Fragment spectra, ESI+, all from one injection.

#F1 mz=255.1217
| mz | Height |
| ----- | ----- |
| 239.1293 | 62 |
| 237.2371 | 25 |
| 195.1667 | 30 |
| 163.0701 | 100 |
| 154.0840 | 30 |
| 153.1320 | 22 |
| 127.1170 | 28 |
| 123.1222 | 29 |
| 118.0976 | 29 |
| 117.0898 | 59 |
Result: Small ions: 118.0976 C4H12N3O+. No confident formula. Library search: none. RT 4.3 min.

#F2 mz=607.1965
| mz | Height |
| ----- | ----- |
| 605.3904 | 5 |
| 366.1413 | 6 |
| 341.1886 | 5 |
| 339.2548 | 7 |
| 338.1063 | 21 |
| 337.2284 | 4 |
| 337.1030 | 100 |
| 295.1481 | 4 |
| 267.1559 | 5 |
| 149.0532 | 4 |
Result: Ranked ion formulas (unconfirmed): C24H35N2O16+ (score 0.09, explains 88%). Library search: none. RT 5.6 min.

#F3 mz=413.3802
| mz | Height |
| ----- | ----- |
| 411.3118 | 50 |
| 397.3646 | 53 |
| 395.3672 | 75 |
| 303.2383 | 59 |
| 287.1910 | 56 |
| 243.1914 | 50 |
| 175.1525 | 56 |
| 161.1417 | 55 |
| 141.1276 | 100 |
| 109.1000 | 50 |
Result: Best ion formula, uncertain: C29H49O+. This scan alone may not settle the call. RT 7.3 min.

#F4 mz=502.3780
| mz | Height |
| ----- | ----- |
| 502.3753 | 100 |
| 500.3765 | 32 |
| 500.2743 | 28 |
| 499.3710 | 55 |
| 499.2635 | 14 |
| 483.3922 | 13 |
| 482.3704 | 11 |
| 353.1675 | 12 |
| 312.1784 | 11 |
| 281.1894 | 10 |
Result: Neutral losses: HF to 482.3704. No confident formula. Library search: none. RT 7.3 min.

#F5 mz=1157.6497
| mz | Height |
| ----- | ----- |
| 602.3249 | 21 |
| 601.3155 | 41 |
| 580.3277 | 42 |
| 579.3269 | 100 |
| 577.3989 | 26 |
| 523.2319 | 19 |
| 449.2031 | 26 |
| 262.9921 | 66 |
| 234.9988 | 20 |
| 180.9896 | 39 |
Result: Best ion formula, uncertain: C56H103O20P2+. This ion alone may not settle the call. Much of the strong signal is not assigned to this ion. RT 7.5 min.

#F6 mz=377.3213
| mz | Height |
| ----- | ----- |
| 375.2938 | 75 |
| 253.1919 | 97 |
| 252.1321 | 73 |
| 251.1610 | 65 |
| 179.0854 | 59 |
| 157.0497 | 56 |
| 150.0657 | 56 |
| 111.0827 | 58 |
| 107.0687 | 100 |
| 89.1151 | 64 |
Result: Small ions: 107.0687 C4H11O3+. No confident formula. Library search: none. RT 8.1 min.

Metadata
Species: Homo sapiens
Instrument: maXis
Study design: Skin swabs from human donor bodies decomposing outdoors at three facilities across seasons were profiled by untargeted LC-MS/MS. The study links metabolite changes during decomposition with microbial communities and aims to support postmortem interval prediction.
This injection: treatment: decomposition of donor body outdoors; method: reverse phase C18, positive ESI, maXis II; clinical group: deceased; material: skin swab; extract: 80% methanol
Data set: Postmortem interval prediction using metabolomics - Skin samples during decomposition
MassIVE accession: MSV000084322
